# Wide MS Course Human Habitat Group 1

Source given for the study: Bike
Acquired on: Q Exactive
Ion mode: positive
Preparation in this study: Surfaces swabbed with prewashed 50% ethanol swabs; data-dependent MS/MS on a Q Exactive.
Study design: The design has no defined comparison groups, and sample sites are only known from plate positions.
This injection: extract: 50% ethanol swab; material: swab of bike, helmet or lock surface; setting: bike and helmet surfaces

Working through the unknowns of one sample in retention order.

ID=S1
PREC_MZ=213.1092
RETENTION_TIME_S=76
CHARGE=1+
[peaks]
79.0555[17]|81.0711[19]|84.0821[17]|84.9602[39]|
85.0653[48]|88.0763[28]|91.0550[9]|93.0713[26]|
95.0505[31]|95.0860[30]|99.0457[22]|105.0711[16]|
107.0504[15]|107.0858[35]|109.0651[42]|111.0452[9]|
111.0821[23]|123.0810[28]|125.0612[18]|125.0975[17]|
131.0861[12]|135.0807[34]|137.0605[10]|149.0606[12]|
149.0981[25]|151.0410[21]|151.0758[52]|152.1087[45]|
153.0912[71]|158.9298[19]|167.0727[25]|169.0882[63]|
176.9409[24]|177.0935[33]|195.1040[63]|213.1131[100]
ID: Low-mass fragments fit 85.0653 C5H9O+.

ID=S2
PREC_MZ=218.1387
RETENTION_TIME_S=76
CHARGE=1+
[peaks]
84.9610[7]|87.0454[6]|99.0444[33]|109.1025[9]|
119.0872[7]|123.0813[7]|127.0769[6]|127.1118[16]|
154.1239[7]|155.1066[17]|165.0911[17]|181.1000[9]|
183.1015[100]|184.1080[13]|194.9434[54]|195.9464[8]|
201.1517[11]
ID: C10H20NO4+; most likely C10H16O4 as [M+NH4]+. No structure assigned. This scan alone may not settle the call. Estimated probability 0.92.

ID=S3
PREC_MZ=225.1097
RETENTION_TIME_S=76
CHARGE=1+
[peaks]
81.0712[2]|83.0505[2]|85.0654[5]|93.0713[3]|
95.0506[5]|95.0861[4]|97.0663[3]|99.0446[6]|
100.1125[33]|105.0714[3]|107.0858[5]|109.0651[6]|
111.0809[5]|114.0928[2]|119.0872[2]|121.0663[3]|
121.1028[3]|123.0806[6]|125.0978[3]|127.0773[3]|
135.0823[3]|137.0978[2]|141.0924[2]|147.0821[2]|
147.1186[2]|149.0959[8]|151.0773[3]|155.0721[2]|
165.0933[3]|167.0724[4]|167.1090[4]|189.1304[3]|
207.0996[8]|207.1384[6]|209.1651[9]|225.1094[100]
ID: Ion formula probably C10H18NaO4+. This scan alone may not settle the call.

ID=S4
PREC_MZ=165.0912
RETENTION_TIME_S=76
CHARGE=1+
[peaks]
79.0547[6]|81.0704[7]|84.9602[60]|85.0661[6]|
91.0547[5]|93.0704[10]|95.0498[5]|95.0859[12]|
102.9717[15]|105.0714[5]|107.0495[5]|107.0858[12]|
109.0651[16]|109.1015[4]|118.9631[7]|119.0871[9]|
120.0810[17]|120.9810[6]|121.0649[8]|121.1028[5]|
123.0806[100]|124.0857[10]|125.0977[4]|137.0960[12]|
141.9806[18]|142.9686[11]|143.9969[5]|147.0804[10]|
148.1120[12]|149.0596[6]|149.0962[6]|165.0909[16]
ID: Neutral losses: CO to 137.0960, C2H2O to 123.0806. Low-mass fragments fit 123.0806 C8H11O+, 120.0810 C8H10N+, 109.0651 C7H9O+.

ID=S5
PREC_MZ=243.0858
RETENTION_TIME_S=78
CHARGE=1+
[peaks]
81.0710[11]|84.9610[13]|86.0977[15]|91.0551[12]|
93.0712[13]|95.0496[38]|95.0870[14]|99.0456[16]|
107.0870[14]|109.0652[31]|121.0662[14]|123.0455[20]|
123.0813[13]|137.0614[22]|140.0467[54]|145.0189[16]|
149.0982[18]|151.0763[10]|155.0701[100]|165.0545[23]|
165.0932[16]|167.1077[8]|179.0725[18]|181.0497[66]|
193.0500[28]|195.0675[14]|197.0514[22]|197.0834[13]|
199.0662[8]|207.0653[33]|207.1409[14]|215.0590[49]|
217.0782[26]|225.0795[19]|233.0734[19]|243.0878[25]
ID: Neutral losses: 2 H2O to 207.0653. Low-mass fragments fit 123.0813 C8H11O+, 109.0652 C7H9O+, 95.0496 C6H7O+.

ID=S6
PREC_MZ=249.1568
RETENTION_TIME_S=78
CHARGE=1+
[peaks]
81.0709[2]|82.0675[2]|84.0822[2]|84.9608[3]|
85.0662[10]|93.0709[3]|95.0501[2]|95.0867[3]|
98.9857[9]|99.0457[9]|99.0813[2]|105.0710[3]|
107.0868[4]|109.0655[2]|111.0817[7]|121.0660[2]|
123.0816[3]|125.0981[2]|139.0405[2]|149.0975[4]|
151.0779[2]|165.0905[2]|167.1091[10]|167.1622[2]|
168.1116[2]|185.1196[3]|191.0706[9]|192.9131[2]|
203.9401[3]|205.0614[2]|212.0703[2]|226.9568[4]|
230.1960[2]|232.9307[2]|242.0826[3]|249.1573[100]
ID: Ion formula probably C12H22N2NaO2+. This scan alone may not settle the call.

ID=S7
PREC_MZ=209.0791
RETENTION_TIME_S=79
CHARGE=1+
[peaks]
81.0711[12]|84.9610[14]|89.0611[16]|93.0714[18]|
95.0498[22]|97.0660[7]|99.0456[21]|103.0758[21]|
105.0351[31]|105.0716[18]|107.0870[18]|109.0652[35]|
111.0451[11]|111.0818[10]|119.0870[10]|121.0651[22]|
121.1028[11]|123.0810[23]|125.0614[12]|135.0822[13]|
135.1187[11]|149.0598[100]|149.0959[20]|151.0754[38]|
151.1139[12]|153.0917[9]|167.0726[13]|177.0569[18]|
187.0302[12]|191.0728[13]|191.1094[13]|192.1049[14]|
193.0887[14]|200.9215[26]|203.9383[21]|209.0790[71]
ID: Ion formula probably C9H14NaO4+. This spectrum alone may not be enough to confirm it.

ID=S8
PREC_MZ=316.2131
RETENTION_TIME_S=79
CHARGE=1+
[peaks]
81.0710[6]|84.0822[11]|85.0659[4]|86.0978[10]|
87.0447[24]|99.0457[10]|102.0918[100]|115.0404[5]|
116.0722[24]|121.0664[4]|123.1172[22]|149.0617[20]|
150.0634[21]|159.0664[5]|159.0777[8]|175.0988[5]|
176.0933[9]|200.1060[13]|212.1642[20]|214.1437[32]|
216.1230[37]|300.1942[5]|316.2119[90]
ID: C16H30NO5+; most likely C16H29NO5 as [M+H]+. No structure assigned. This scan alone may not settle the call. Estimated probability 0.78.
Possible structures for C16H29NO5 [M+H]+ (probability): 31% COC(=O)CCC(=O)OCCN1C(C)(C)CC(O)CC1(C)C; 21% C=C(CC(=O)OC)OOCCN1C(C)(C)CC(O)CC1(C)C; 48% not listed
